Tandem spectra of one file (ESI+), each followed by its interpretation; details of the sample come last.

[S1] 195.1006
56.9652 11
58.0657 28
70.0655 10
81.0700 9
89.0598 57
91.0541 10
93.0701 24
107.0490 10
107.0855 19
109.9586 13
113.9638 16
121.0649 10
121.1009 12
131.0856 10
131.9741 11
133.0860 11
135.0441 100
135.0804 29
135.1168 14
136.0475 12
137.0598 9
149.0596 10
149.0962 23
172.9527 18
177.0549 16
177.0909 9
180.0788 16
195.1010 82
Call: Losses from the precursor: CH2O2 to 149.0962, C2H6O to 149.0596, C2H4O2 to 135.0804. Low-mass fragments fit 135.1168 C10H15+, 131.0856 C10H11+, 107.0855 C8H11+, 93.0701 C7H9+, 91.0541 C7H7+, 89.0598 C4H9O2+, 81.0700 C6H9+, 70.0655 C4H8N+, 58.0657 C3H8N+. No formula scored well. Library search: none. Eluted at 1.5 min.

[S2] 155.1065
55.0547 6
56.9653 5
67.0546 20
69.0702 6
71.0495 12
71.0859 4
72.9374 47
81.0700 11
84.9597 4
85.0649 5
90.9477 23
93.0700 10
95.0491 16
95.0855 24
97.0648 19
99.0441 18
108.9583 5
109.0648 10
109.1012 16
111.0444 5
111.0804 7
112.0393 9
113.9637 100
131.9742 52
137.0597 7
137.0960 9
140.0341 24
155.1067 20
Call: Tentative composition C9H15O2+. Possibly formed in the source. Some main peaks are unassigned, so the spectrum may be mixed. Eluted at 1.6 min.

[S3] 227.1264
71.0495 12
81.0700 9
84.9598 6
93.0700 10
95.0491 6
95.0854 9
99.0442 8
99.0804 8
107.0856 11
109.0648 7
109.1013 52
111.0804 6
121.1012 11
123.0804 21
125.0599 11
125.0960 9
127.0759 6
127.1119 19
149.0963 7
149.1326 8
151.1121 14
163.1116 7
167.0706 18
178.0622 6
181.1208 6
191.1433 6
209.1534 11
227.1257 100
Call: Losses from the precursor: CH2O2 to 181.1208, CH2O2 + H2O to 163.1116, C5H8O4 to 95.0854, C6H10O4 to 81.0700. Formula candidates: C12H19O4+ 0.83. Under C12H19O4+: fragments: 167.0706 C9H11O3+, 163.1116 C11H15O+, 151.1121 C10H15O+, 149.1326 C11H17+, 149.0963 C10H13O+, 127.1119 C8H15O+, 127.0759 C7H11O2+, 125.0960 C8H13O+, 125.0599 C7H9O2+, 123.0804 C8H11O+, 111.0804 C7H11O+, 109.1013 C8H13+, 109.0648 C7H9O+, 107.0856 C8H11+, 99.0804 C6H11O+, 99.0442 C5H7O2+, 95.0854 C7H11+, 95.0491 C6H7O+, 93.0700 C7H9+, 81.0700 C6H9+, 71.0495 C4H7O+. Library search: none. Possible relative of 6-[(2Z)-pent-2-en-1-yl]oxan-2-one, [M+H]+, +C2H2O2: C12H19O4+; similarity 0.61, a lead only. Eluted at 1.7 min.

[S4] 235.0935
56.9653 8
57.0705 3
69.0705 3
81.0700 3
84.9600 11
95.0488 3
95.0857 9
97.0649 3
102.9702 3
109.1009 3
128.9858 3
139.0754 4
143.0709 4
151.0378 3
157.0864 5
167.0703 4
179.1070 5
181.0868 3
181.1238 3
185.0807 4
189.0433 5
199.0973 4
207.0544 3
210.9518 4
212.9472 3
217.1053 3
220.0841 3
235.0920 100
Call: Low-mass fragments fit 157.0864 C8H13O3+, 143.0709 C7H11O3+, 109.1009 C8H13+, 95.0857 C7H11+, 81.0700 C6H9+, 69.0705 C5H9+, 57.0705 C4H9+. No formula scored well. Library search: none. Eluted at 1.6 min.

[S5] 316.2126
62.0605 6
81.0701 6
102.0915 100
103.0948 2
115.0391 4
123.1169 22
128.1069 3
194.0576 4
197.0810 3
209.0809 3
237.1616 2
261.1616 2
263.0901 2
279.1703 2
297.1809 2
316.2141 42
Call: Likely formula C16H29NO5 ([M+H]+, ion C16H30NO5+). Class: Fatty Acyls. Eluted at 1.7 min.
Ranked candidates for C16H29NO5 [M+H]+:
COC(=O)CCC(=O)OCCN1C(C)(C)CC(O)CC1(C)C (0.11)
CC1(C)CC(OC(=O)CCCC(=O)O)CC(C)(C)N1CCO (in silico) (0.03)
COC(=O)CCC(=O)OC1CC(C)(C)N(CCO)C(C)(C)C1 (in silico) (0.03)
other (0.83)
Peak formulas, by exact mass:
316.2141: precursor
123.1169: C9H15+
115.0391: C5H7O3+
102.0915: C5H12NO+
81.0701: C6H9+
62.0605: C2H8NO+

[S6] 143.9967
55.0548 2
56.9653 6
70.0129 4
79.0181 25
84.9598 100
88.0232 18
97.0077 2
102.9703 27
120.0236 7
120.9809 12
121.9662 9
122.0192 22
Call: Reads as inorganic or metal-containing ion. This scan alone may not settle the call. Eluted at 1.6 min.

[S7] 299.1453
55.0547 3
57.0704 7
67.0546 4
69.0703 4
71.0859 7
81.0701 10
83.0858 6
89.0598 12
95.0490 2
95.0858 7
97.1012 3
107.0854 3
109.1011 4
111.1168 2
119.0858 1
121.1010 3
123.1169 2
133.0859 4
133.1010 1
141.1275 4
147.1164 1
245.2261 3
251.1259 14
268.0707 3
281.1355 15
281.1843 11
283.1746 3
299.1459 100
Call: Likely formula C13H24O6 ([M+Na]+, ion C13H24NaO6+). This scan alone may not settle the call. Eluted at 1.6 min.
Peak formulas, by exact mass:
299.1459: precursor
281.1355: C13H22NaO5+ (H2O lost)
251.1259: C12H20NaO4+ (CH4O2 lost)
147.1164: C11H15+
141.1275: C9H17O+
123.1169: C9H15+
119.0858: C9H11+
111.1168: C8H15+
109.1011: C8H13+
107.0854: C8H11+
97.1012: C7H13+
95.0858: C7H11+
95.0490: C6H7O+
89.0598: C4H9O2+
83.0858: C6H11+
81.0701: C6H9+
71.0859: C5H11+
69.0703: C5H9+
67.0546: C5H7+
57.0704: C4H9+
55.0547: C4H7+

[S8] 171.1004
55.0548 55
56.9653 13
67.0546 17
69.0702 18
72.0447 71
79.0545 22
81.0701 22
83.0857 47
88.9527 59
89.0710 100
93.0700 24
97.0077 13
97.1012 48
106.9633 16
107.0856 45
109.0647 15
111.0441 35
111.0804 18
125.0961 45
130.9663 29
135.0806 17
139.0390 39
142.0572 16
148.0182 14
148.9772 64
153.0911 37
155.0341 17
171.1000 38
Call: Ion formula C9H15O3+; adduct and structure open. Eluted at 1.6 min.

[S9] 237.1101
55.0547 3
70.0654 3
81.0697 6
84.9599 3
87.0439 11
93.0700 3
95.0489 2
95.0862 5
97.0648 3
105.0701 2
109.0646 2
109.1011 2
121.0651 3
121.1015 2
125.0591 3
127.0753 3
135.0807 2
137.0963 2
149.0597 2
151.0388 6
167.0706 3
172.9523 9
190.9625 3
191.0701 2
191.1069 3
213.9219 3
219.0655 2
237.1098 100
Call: Low-mass fragments fit 109.1011 C8H13+, 95.0862 C7H11+, 93.0700 C7H9+, 87.0439 C4H7O2+, 81.0697 C6H9+, 70.0654 C4H8N+, 55.0547 C4H7+. No formula scored well. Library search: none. Eluted at 1.6 min.

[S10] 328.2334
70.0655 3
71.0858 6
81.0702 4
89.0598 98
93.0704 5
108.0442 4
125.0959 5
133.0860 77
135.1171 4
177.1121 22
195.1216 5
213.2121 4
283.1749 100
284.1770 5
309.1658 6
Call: [M+NH4]+ of C14H30O7; best candidate, uncertain: CCOCCOCCOCCOCCOCCOCCO. Class: Organooxygen compounds. Eluted at 1.6 min.
Ranked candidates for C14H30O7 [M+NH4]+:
CCOCCOCCOCCOCCOCCOCCO (0.62)
other (0.38)
Peak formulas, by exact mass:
283.1749: C12H27O7+ (C2H7N lost)
195.1216: C8H19O5+
177.1121: C8H17O4+
135.1171: C10H15+
125.0959: C8H13O+
93.0704: C7H9+
89.0598: C4H9O2+
71.0858: C5H11+

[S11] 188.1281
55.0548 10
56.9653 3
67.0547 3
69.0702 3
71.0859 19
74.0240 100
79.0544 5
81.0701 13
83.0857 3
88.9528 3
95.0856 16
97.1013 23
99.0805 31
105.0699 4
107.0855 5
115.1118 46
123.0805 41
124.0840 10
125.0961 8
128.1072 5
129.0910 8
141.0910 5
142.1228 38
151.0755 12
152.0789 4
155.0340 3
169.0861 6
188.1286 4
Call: [M+H]+ of C9H17NO3; best candidate, uncertain: 2-amino-4-oxononanoic acid, CCCCCC(=O)CC(N)C(=O)O. Eluted at 1.6 min.
Ranked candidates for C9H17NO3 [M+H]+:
2-amino-4-oxononanoic acid, CCCCCC(=O)CC(N)C(=O)O (0.69)
other (0.31)
Peak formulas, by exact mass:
188.1286: precursor
142.1228: C8H16NO+ (CH2O2 lost)
141.0910: C8H13O2+ (CH5NO lost)
129.0910: C7H13O2+ (C2H5NO lost)
128.1072: C7H14NO+ (C2H4O2 lost)
125.0961: C8H13O+ (CH5NO2 lost)
123.0805: C8H11O+ (CH7NO2 lost)
115.1118: C7H15O+ (C2H3NO2 lost)
107.0855: C8H11+ (CH7NO3 lost)
105.0699: C8H9+ (CH9NO3 lost)
99.0805: C6H11O+ (C3H7NO2 lost)
97.1013: C7H13+ (C2H5NO3 lost)
95.0856: C7H11+ (C2H7NO3 lost)
81.0701: C6H9+
79.0544: C6H7+
74.0240: C2H4NO2+
71.0859: C5H11+
55.0548: C4H7+

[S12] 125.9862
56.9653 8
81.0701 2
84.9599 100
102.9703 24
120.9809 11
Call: Probably not a sample metabolite as such: calcium adduct ion, CaC3H4NO2+. Eluted at 1.7 min.

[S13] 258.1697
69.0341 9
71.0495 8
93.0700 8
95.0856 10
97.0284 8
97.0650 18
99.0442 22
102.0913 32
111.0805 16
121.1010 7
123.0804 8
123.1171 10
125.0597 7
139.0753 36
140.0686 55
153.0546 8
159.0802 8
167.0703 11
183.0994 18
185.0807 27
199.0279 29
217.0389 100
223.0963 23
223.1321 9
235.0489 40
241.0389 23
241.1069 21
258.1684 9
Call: Tentative composition C13H24NO4+. This scan alone may not settle the call. Some main peaks are unassigned, so the spectrum may be mixed. Eluted at 1.7 min.

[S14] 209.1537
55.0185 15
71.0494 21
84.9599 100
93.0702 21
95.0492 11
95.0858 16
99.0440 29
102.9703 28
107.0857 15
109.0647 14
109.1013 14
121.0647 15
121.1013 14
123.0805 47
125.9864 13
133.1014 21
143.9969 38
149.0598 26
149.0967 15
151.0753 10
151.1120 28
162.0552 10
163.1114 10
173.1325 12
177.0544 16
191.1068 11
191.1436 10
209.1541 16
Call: Likely formula C13H20O2 ([M+H]+, ion C13H21O2+). Eluted at 1.6 min.
Ranked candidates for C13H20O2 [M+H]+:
CC(=O)C=CC12OC1(C)CCCC2(C)C (0.10)
CC(=O)C=CC1C(C)=CC(O)CC1(C)C (0.06)
other (0.84)
Peak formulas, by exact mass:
209.1541: precursor
191.1436: C13H19O+ (H2O lost)
173.1325: C13H17+ (2 H2O lost)
163.1114: C11H15O+ (C2H6O lost)
151.1120: C10H15O+ (C3H6O lost)
151.0753: C9H11O2+ (C4H10 lost)
149.0967: C10H13O+ (C3H8O lost)
123.0805: C8H11O+ (C5H10O lost)
121.0647: C8H9O+ (C5H12O lost)
109.1013: C8H13+
109.0647: C7H9O+
107.0857: C8H11+
99.0440: C5H7O2+
95.0858: C7H11+
95.0492: C6H7O+
93.0702: C7H9+
71.0494: C4H7O+
55.0185: C3H3O+

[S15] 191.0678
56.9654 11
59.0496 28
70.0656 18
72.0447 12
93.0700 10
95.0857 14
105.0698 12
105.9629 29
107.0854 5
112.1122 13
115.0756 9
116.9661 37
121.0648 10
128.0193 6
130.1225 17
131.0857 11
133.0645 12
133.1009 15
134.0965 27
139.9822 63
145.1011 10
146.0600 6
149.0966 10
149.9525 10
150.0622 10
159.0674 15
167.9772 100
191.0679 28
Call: Low-mass fragments fit 107.0854 C8H11+, 105.0698 C8H9+, 95.0857 C7H11+, 93.0700 C7H9+, 72.0447 C3H6NO+, 70.0656 C4H8N+, 59.0496 C3H7O+. No formula scored well. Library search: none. Eluted at 1.7 min.

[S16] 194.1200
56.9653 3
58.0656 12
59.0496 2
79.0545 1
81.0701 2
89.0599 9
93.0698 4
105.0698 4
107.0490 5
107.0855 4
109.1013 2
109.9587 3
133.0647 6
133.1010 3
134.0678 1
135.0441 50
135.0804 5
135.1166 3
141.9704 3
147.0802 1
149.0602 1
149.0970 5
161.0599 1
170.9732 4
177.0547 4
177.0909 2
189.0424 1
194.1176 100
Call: Low-mass fragments fit 149.0970 C10H13O+, 89.0599 C4H9O2+, 58.0656 C3H8N+. No formula scored well. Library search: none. Eluted at 1.5 min.

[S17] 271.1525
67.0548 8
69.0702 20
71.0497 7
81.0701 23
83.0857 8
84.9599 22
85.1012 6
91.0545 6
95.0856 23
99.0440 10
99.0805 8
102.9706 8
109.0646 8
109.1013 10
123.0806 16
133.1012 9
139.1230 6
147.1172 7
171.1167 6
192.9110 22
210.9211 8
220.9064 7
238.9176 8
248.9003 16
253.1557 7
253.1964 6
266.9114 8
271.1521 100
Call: Likely formula C14H22O5 ([M+H]+, ion C14H23O5+). This scan alone may not settle the call. Eluted at 1.6 min.
Peak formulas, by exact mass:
271.1521: precursor
171.1167: C13H15+
147.1172: C11H15+
123.0806: C8H11O+
109.1013: C8H13+
109.0646: C7H9O+
99.0805: C6H11O+
99.0440: C5H7O2+
95.0856: C7H11+
91.0545: C7H7+
85.1012: C6H13+
83.0857: C6H11+
81.0701: C6H9+
71.0497: C4H7O+
69.0702: C5H9+
67.0548: C5H7+

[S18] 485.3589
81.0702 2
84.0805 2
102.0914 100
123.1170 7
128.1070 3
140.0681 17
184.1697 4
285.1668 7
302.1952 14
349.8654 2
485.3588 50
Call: [M+H]+ of C26H48N2O6, probably CC1(C)CC(OC(=O)CCC(=O)OC2CC(C)(C)N(CCO)C(C)(C)C2)CC(C)(C)N1CCO. Class: Piperidines. Eluted at 1.6 min.
Ranked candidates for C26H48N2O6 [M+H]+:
CC1(C)CC(OC(=O)CCC(=O)OC2CC(C)(C)N(CCO)C(C)(C)C2)CC(C)(C)N1CCO (0.71)
CCON1C(C)(C)CC(OC(=O)CCC(=O)OC2CC(C)(C)N(OCC)C(C)(C)C2)CC1(C)C (0.04)
other (0.25)
Peak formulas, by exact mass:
485.3588: precursor
302.1952: C15H28NO5+
123.1170: C9H15+
102.0914: C5H12NO+

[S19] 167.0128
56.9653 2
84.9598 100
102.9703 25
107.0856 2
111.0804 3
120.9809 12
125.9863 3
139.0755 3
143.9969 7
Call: Reads as inorganic or metal-containing ion. Eluted at 1.7 min.

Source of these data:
Organism or sample type: Homo sapiens
MS platform: Q Exactive
Material: anal region
Method: C18 positive ESI, Q Exactive
Clinical group: healthy
Extract: ethanol-water (9:1)
Study: Amerindians UrbanizationGradient
